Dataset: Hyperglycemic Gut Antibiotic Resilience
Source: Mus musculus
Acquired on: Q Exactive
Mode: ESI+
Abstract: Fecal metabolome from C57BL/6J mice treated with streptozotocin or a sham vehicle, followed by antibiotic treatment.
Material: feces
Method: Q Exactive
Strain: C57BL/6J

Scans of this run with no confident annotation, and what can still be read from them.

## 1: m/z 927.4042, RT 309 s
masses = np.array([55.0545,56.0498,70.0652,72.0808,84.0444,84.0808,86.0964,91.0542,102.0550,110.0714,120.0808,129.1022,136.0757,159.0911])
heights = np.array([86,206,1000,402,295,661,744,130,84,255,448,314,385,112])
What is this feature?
By mass alone: 159.0911 C10H11N2+, 110.0714 C5H8N3+, 102.0550 C4H8NO2+, 91.0542 C7H7+, 86.0964 C5H12N+, 84.0808 C5H10N+, 84.0444 C4H6NO+, 72.0808 C4H10N+, 70.0652 C4H8N+, 56.0498 C3H6N+, 55.0545 C4H7+. Possible markers: 110.0714 (histidine immonium), 86.0964 (leucine or isoleucine immonium), 84.0808 (lysine or pipecolate immonium). No formula scored well. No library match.

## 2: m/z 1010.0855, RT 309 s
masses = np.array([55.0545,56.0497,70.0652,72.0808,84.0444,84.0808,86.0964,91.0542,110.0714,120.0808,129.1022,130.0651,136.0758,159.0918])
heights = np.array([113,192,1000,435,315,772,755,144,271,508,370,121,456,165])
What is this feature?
By mass alone: 159.0918 C10H11N2+, 130.0651 C9H8N+, 110.0714 C5H8N3+, 91.0542 C7H7+, 86.0964 C5H12N+, 84.0808 C5H10N+, 84.0444 C4H6NO+, 72.0808 C4H10N+, 70.0652 C4H8N+, 56.0497 C3H6N+, 55.0545 C4H7+. Possible markers: 159.0918 (tryptophan immonium), 110.0714 (histidine immonium), 86.0964 (leucine or isoleucine immonium). No formula scored well. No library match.

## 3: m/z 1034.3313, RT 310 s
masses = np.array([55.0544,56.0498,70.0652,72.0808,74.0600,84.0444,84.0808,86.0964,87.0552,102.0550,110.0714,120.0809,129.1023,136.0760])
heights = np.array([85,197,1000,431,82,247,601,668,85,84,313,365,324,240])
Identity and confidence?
By mass alone: 110.0714 C5H8N3+, 102.0550 C4H8NO2+, 87.0552 C3H7N2O+, 86.0964 C5H12N+, 84.0808 C5H10N+, 84.0444 C4H6NO+, 74.0600 C3H8NO+, 72.0808 C4H10N+, 70.0652 C4H8N+, 56.0498 C3H6N+, 55.0544 C4H7+. Possible markers: 110.0714 (histidine immonium), 86.0964 (leucine or isoleucine immonium), 84.0808 (lysine or pipecolate immonium). No formula scored well. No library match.

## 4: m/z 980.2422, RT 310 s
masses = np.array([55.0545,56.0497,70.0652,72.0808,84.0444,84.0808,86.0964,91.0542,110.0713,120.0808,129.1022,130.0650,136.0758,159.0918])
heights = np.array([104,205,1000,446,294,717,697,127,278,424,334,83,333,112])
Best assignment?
By mass alone: 159.0918 C10H11N2+, 130.0650 C9H8N+, 110.0713 C5H8N3+, 91.0542 C7H7+, 86.0964 C5H12N+, 84.0808 C5H10N+, 84.0444 C4H6NO+, 72.0808 C4H10N+, 70.0652 C4H8N+, 56.0497 C3H6N+, 55.0545 C4H7+. Possible markers: 110.0713 (histidine immonium), 86.0964 (leucine or isoleucine immonium), 84.0808 (lysine or pipecolate immonium). No formula scored well. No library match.

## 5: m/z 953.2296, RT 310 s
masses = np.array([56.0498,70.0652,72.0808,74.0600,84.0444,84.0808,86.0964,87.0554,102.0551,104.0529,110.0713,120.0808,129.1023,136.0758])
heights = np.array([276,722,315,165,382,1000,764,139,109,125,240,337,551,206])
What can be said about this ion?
By mass alone: 110.0713 C5H8N3+, 102.0551 C4H8NO2+, 87.0554 C3H7N2O+, 86.0964 C5H12N+, 84.0808 C5H10N+, 84.0444 C4H6NO+, 74.0600 C3H8NO+, 72.0808 C4H10N+, 70.0652 C4H8N+, 56.0498 C3H6N+. Possible markers: 110.0713 (histidine immonium), 86.0964 (leucine or isoleucine immonium), 84.0808 (lysine or pipecolate immonium). No formula scored well. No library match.

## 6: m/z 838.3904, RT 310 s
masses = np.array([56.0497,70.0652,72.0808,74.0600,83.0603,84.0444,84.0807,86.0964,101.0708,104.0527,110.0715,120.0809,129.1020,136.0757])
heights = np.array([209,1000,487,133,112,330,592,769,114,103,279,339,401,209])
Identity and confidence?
By mass alone: 101.0708 C4H9N2O+, 86.0964 C5H12N+, 84.0807 C5H10N+, 84.0444 C4H6NO+, 83.0603 C4H7N2+, 74.0600 C3H8NO+, 72.0808 C4H10N+, 70.0652 C4H8N+, 56.0497 C3H6N+. Possible markers: 86.0964 (leucine or isoleucine immonium), 84.0807 (lysine or pipecolate immonium), 84.0444 (glutamate or glutamine fragment). No formula scored well. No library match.

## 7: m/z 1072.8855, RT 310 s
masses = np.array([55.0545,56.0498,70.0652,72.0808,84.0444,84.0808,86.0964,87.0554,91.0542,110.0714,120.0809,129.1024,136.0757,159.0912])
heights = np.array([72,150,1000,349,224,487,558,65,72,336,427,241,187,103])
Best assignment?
By mass alone: 159.0912 C10H11N2+, 91.0542 C7H7+, 87.0554 C3H7N2O+, 86.0964 C5H12N+, 84.0808 C5H10N+, 84.0444 C4H6NO+, 72.0808 C4H10N+, 70.0652 C4H8N+, 56.0498 C3H6N+, 55.0545 C4H7+. Possible markers: 86.0964 (leucine or isoleucine immonium), 84.0808 (lysine or pipecolate immonium), 84.0444 (glutamate or glutamine fragment). No formula scored well. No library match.

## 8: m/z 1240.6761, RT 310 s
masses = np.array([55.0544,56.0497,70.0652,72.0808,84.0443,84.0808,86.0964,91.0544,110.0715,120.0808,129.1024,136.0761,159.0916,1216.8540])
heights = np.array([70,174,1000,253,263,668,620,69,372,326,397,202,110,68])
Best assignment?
By mass alone: 159.0916 C10H11N2+, 91.0544 C7H7+, 86.0964 C5H12N+, 84.0808 C5H10N+, 84.0443 C4H6NO+, 72.0808 C4H10N+, 70.0652 C4H8N+, 56.0497 C3H6N+, 55.0544 C4H7+. Possible markers: 86.0964 (leucine or isoleucine immonium), 84.0808 (lysine or pipecolate immonium), 84.0443 (glutamate or glutamine fragment). No formula scored well. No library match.

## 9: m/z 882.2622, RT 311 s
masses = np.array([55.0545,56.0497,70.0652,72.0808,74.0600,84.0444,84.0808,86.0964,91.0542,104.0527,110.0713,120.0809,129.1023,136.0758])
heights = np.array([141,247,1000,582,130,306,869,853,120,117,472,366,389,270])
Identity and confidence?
By mass alone: 110.0713 C5H8N3+, 91.0542 C7H7+, 86.0964 C5H12N+, 84.0808 C5H10N+, 84.0444 C4H6NO+, 74.0600 C3H8NO+, 72.0808 C4H10N+, 70.0652 C4H8N+, 56.0497 C3H6N+, 55.0545 C4H7+. Possible markers: 110.0713 (histidine immonium), 86.0964 (leucine or isoleucine immonium), 84.0808 (lysine or pipecolate immonium). No formula scored well. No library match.

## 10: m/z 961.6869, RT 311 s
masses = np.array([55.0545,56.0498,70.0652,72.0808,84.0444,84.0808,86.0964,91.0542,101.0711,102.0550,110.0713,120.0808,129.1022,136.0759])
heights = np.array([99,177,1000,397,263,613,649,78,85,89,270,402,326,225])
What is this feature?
By mass alone: 110.0713 C5H8N3+, 102.0550 C4H8NO2+, 101.0711 C4H9N2O+, 91.0542 C7H7+, 86.0964 C5H12N+, 84.0808 C5H10N+, 84.0444 C4H6NO+, 72.0808 C4H10N+, 70.0652 C4H8N+, 56.0498 C3H6N+, 55.0545 C4H7+. Possible markers: 110.0713 (histidine immonium), 86.0964 (leucine or isoleucine immonium), 84.0808 (lysine or pipecolate immonium). No formula scored well. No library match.

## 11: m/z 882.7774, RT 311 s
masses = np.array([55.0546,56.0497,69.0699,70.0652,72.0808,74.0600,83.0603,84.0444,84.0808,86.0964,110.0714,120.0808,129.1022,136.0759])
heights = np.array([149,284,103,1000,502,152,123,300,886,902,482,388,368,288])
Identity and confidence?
By mass alone: 110.0714 C5H8N3+, 86.0964 C5H12N+, 84.0808 C5H10N+, 84.0444 C4H6NO+, 83.0603 C4H7N2+, 74.0600 C3H8NO+, 72.0808 C4H10N+, 70.0652 C4H8N+, 69.0699 C5H9+, 56.0497 C3H6N+, 55.0546 C4H7+. Possible markers: 110.0714 (histidine immonium), 86.0964 (leucine or isoleucine immonium), 84.0808 (lysine or pipecolate immonium). No formula scored well. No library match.

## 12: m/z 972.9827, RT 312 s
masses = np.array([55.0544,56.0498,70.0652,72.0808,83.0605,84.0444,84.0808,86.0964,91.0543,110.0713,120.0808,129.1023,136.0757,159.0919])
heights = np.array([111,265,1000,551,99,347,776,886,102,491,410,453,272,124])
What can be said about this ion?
By mass alone: 159.0919 C10H11N2+, 110.0713 C5H8N3+, 91.0543 C7H7+, 86.0964 C5H12N+, 84.0808 C5H10N+, 84.0444 C4H6NO+, 83.0605 C4H7N2+, 72.0808 C4H10N+, 70.0652 C4H8N+, 56.0498 C3H6N+, 55.0544 C4H7+. Possible markers: 110.0713 (histidine immonium), 86.0964 (leucine or isoleucine immonium), 84.0808 (lysine or pipecolate immonium). No formula scored well. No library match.

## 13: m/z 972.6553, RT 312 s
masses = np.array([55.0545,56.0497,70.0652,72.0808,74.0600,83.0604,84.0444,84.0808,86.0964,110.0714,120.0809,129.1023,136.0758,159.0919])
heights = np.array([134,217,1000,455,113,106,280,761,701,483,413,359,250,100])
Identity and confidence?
By mass alone: 159.0919 C10H11N2+, 110.0714 C5H8N3+, 86.0964 C5H12N+, 84.0808 C5H10N+, 84.0444 C4H6NO+, 83.0604 C4H7N2+, 74.0600 C3H8NO+, 72.0808 C4H10N+, 70.0652 C4H8N+, 56.0497 C3H6N+, 55.0545 C4H7+. Possible markers: 110.0714 (histidine immonium), 86.0964 (leucine or isoleucine immonium), 84.0808 (lysine or pipecolate immonium). No formula scored well. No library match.

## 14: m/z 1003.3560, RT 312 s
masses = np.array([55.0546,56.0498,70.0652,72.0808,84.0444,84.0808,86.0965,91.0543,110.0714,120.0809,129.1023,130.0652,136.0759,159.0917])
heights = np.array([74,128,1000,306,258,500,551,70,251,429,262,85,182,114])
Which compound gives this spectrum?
By mass alone: 159.0917 C10H11N2+, 130.0652 C9H8N+, 91.0543 C7H7+, 86.0965 C5H12N+, 84.0808 C5H10N+, 84.0444 C4H6NO+, 72.0808 C4H10N+, 70.0652 C4H8N+, 56.0498 C3H6N+, 55.0546 C4H7+. Possible markers: 86.0965 (leucine or isoleucine immonium), 84.0808 (lysine or pipecolate immonium), 84.0444 (glutamate or glutamine fragment). No formula scored well. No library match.

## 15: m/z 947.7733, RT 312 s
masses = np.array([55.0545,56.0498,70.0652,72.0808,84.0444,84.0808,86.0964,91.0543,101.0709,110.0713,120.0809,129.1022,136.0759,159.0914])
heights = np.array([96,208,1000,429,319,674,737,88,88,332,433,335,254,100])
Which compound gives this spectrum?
By mass alone: 159.0914 C10H11N2+, 110.0713 C5H8N3+, 101.0709 C4H9N2O+, 91.0543 C7H7+, 86.0964 C5H12N+, 84.0808 C5H10N+, 84.0444 C4H6NO+, 72.0808 C4H10N+, 70.0652 C4H8N+, 56.0498 C3H6N+, 55.0545 C4H7+. Possible markers: 110.0713 (histidine immonium), 86.0964 (leucine or isoleucine immonium), 84.0808 (lysine or pipecolate immonium). No formula scored well. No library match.

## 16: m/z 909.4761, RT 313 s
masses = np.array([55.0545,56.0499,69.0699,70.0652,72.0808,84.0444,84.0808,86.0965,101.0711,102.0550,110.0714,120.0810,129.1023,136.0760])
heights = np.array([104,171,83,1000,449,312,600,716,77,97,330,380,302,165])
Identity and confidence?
By mass alone: 102.0550 C4H8NO2+, 101.0711 C4H9N2O+, 86.0965 C5H12N+, 84.0808 C5H10N+, 84.0444 C4H6NO+, 72.0808 C4H10N+, 70.0652 C4H8N+, 69.0699 C5H9+, 56.0499 C3H6N+, 55.0545 C4H7+. Possible markers: 86.0965 (leucine or isoleucine immonium), 84.0808 (lysine or pipecolate immonium), 84.0444 (glutamate or glutamine fragment). No formula scored well. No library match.

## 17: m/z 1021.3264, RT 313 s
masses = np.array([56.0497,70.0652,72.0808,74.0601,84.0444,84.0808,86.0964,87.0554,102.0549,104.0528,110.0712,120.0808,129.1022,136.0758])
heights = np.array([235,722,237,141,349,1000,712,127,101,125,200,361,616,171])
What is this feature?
By mass alone: 110.0712 C5H8N3+, 102.0549 C4H8NO2+, 87.0554 C3H7N2O+, 86.0964 C5H12N+, 84.0808 C5H10N+, 84.0444 C4H6NO+, 74.0601 C3H8NO+, 72.0808 C4H10N+, 70.0652 C4H8N+, 56.0497 C3H6N+. Possible markers: 110.0712 (histidine immonium), 86.0964 (leucine or isoleucine immonium), 84.0808 (lysine or pipecolate immonium). No formula scored well. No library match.

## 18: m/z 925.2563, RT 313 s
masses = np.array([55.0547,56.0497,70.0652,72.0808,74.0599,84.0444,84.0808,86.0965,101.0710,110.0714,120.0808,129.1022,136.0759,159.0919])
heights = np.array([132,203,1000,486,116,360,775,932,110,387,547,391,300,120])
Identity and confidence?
By mass alone: 159.0919 C10H11N2+, 101.0710 C4H9N2O+, 86.0965 C5H12N+, 84.0808 C5H10N+, 84.0444 C4H6NO+, 74.0599 C3H8NO+, 72.0808 C4H10N+, 70.0652 C4H8N+, 56.0497 C3H6N+, 55.0547 C4H7+. Possible markers: 86.0965 (leucine or isoleucine immonium), 84.0808 (lysine or pipecolate immonium), 84.0444 (glutamate or glutamine fragment). No formula scored well. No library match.

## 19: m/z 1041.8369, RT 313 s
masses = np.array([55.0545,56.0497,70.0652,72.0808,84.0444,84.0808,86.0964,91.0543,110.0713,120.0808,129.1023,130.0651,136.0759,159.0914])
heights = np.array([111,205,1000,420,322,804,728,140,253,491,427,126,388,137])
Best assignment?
By mass alone: 159.0914 C10H11N2+, 130.0651 C9H8N+, 110.0713 C5H8N3+, 91.0543 C7H7+, 86.0964 C5H12N+, 84.0808 C5H10N+, 84.0444 C4H6NO+, 72.0808 C4H10N+, 70.0652 C4H8N+, 56.0497 C3H6N+, 55.0545 C4H7+. Possible markers: 110.0713 (histidine immonium), 86.0964 (leucine or isoleucine immonium), 84.0808 (lysine or pipecolate immonium). No formula scored well. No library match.

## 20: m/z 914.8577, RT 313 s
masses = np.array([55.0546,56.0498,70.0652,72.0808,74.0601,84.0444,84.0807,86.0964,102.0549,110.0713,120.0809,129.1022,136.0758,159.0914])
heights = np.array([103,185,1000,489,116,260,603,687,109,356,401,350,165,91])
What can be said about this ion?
By mass alone: 159.0914 C10H11N2+, 110.0713 C5H8N3+, 102.0549 C4H8NO2+, 86.0964 C5H12N+, 84.0807 C5H10N+, 84.0444 C4H6NO+, 74.0601 C3H8NO+, 72.0808 C4H10N+, 70.0652 C4H8N+, 56.0498 C3H6N+, 55.0546 C4H7+. Possible markers: 110.0713 (histidine immonium), 86.0964 (leucine or isoleucine immonium), 84.0807 (lysine or pipecolate immonium). No formula scored well. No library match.

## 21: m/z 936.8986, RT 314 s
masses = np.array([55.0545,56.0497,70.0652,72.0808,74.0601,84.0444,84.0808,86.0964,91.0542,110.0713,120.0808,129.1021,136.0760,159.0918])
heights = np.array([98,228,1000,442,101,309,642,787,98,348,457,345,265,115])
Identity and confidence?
By mass alone: 159.0918 C10H11N2+, 110.0713 C5H8N3+, 91.0542 C7H7+, 86.0964 C5H12N+, 84.0808 C5H10N+, 84.0444 C4H6NO+, 74.0601 C3H8NO+, 72.0808 C4H10N+, 70.0652 C4H8N+, 56.0497 C3H6N+, 55.0545 C4H7+. Possible markers: 110.0713 (histidine immonium), 86.0964 (leucine or isoleucine immonium), 84.0808 (lysine or pipecolate immonium). No formula scored well. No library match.

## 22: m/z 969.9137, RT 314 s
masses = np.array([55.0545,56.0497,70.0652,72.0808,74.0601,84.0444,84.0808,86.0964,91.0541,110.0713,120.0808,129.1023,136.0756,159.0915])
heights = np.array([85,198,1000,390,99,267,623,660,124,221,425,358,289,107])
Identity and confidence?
By mass alone: 159.0915 C10H11N2+, 110.0713 C5H8N3+, 91.0541 C7H7+, 86.0964 C5H12N+, 84.0808 C5H10N+, 84.0444 C4H6NO+, 74.0601 C3H8NO+, 72.0808 C4H10N+, 70.0652 C4H8N+, 56.0497 C3H6N+, 55.0545 C4H7+. Possible markers: 110.0713 (histidine immonium), 86.0964 (leucine or isoleucine immonium), 84.0808 (lysine or pipecolate immonium). No formula scored well. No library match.

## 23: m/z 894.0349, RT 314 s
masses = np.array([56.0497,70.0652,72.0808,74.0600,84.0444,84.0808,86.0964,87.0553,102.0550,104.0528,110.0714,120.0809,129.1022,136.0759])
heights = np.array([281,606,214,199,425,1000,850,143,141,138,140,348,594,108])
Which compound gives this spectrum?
By mass alone: 110.0714 C5H8N3+, 102.0550 C4H8NO2+, 87.0553 C3H7N2O+, 86.0964 C5H12N+, 84.0808 C5H10N+, 84.0444 C4H6NO+, 74.0600 C3H8NO+, 72.0808 C4H10N+, 70.0652 C4H8N+, 56.0497 C3H6N+. Possible markers: 86.0964 (leucine or isoleucine immonium), 84.0808 (lysine or pipecolate immonium), 84.0444 (glutamate or glutamine fragment). No formula scored well. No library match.

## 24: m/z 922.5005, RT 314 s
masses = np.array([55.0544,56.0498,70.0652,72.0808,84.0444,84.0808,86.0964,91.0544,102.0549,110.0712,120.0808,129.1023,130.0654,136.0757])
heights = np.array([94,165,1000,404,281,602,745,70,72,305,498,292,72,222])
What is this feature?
By mass alone: 130.0654 C9H8N+, 110.0712 C5H8N3+, 102.0549 C4H8NO2+, 91.0544 C7H7+, 86.0964 C5H12N+, 84.0808 C5H10N+, 84.0444 C4H6NO+, 72.0808 C4H10N+, 70.0652 C4H8N+, 56.0498 C3H6N+, 55.0544 C4H7+. Possible markers: 110.0712 (histidine immonium), 86.0964 (leucine or isoleucine immonium), 84.0808 (lysine or pipecolate immonium). No formula scored well. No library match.

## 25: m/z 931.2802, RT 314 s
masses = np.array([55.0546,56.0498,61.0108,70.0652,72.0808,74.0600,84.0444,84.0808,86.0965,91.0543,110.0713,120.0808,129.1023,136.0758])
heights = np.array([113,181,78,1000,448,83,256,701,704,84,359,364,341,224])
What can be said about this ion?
By mass alone: 110.0713 C5H8N3+, 91.0543 C7H7+, 86.0965 C5H12N+, 84.0808 C5H10N+, 84.0444 C4H6NO+, 74.0600 C3H8NO+, 72.0808 C4H10N+, 70.0652 C4H8N+, 56.0498 C3H6N+, 55.0546 C4H7+. Possible markers: 110.0713 (histidine immonium), 86.0965 (leucine or isoleucine immonium), 84.0808 (lysine or pipecolate immonium). No formula scored well. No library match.

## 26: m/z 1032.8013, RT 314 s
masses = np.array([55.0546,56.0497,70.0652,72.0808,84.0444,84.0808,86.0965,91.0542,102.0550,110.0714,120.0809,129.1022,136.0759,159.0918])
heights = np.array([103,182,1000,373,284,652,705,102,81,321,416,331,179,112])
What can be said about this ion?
By mass alone: 159.0918 C10H11N2+, 102.0550 C4H8NO2+, 91.0542 C7H7+, 86.0965 C5H12N+, 84.0808 C5H10N+, 84.0444 C4H6NO+, 72.0808 C4H10N+, 70.0652 C4H8N+, 56.0497 C3H6N+, 55.0546 C4H7+. Possible markers: 86.0965 (leucine or isoleucine immonium), 84.0808 (lysine or pipecolate immonium), 84.0444 (glutamate or glutamine fragment). No formula scored well. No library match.

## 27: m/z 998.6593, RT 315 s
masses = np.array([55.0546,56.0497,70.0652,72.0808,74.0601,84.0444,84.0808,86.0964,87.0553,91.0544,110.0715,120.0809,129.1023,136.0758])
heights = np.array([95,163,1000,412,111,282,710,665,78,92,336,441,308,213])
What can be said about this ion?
By mass alone: 91.0544 C7H7+, 87.0553 C3H7N2O+, 86.0964 C5H12N+, 84.0808 C5H10N+, 84.0444 C4H6NO+, 74.0601 C3H8NO+, 72.0808 C4H10N+, 70.0652 C4H8N+, 56.0497 C3H6N+, 55.0546 C4H7+. Possible markers: 86.0964 (leucine or isoleucine immonium), 84.0808 (lysine or pipecolate immonium), 84.0444 (glutamate or glutamine fragment). No formula scored well. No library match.

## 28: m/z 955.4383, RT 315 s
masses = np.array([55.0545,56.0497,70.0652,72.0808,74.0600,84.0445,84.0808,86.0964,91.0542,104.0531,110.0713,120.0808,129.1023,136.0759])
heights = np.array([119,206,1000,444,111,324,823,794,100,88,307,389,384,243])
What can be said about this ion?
By mass alone: 110.0713 C5H8N3+, 91.0542 C7H7+, 86.0964 C5H12N+, 84.0808 C5H10N+, 84.0445 C4H6NO+, 74.0600 C3H8NO+, 72.0808 C4H10N+, 70.0652 C4H8N+, 56.0497 C3H6N+, 55.0545 C4H7+. Possible markers: 110.0713 (histidine immonium), 86.0964 (leucine or isoleucine immonium), 84.0808 (lysine or pipecolate immonium). No formula scored well. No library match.

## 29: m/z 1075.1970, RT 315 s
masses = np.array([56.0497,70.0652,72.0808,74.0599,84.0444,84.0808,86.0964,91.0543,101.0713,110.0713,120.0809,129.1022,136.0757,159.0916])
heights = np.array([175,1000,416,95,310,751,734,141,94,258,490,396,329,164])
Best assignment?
By mass alone: 159.0916 C10H11N2+, 110.0713 C5H8N3+, 101.0713 C4H9N2O+, 91.0543 C7H7+, 86.0964 C5H12N+, 84.0808 C5H10N+, 84.0444 C4H6NO+, 74.0599 C3H8NO+, 72.0808 C4H10N+, 70.0652 C4H8N+, 56.0497 C3H6N+. Possible markers: 159.0916 (tryptophan immonium), 110.0713 (histidine immonium), 86.0964 (leucine or isoleucine immonium). No formula scored well. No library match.
